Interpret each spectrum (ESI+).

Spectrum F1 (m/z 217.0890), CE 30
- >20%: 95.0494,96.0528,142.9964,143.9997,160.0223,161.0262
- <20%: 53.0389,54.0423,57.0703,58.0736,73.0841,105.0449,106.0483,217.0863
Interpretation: Reads as magnesium adduct ion (MgC4H16N3O4Na+). (p = 0.55). Elutes at 297 s.

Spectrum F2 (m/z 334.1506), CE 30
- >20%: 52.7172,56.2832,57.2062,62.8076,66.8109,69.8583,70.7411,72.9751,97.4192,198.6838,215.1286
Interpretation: Best ion formula, uncertain: C14H24NO8+. This scan alone may not settle the call. Much of the strong signal is not assigned to this ion. Elutes at 296 s.

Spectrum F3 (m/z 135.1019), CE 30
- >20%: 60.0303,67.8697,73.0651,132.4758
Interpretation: Composition C6H15O3+; not identified further. This scan alone may not settle the call. Much of the strong signal is not assigned to this ion. Elutes at 294 s.

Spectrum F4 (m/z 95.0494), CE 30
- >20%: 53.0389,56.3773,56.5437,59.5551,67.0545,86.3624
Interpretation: C6H7O+; most likely C6H6O as [M+H]+. No structure assigned. Elutes at 296 s.

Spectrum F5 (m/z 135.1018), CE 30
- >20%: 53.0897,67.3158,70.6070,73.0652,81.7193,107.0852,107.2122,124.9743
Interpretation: C6H15O3+; most likely C6H14O3 as [M+H]+. No structure assigned. Much of the strong signal is not assigned to this ion. Elutes at 290 s.

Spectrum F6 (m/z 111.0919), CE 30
- >20%: 70.0653 [C4H8N+ (C2H3N lost)],111.0919 [C6H11N2+ precursor]
- <20%: 62.1917,69.7780,77.4599,87.1552,109.4399
Interpretation: Composition C6H11N2+; not identified further. This scan alone may not settle the call. (p = 0.98). Elutes at 297 s.

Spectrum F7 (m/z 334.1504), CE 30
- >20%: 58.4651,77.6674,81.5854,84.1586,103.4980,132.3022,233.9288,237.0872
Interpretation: Best ion formula, uncertain: C14H24NO8+. This scan alone may not settle the call. Much of the strong signal is not assigned to this ion. Elutes at 293 s.

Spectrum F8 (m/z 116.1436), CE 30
- >20%: 74.0965 [C4H12N+ (C3H6 lost)],116.1437 [C7H18N+ precursor]
- <20%: 55.8350,68.5000,72.0810 [C4H10N+ (C3H8 lost)]
Interpretation: C7H18N+; most likely C7H17N as [M+H]+. No structure assigned. Class: Organonitrogen compounds. (p = 0.77). Elutes at 295 s.
Ranked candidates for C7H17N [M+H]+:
  14% Tuaminoheptane, CCCCCC(C)N
  14% CCCN(CC)CC
  10% methanidyl(dipropyl)azanium, [CH2-][NH+](CCC)CCC
  62% other

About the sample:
Organism or sample type: Homo sapiens
Mass spectrometer: Thermo Q Exactive Plus Orbitrap
Run details: time: time point 2; method: HILIC, positive mode; material: jejunum lumen supernatant; factor: Time point 2
Project: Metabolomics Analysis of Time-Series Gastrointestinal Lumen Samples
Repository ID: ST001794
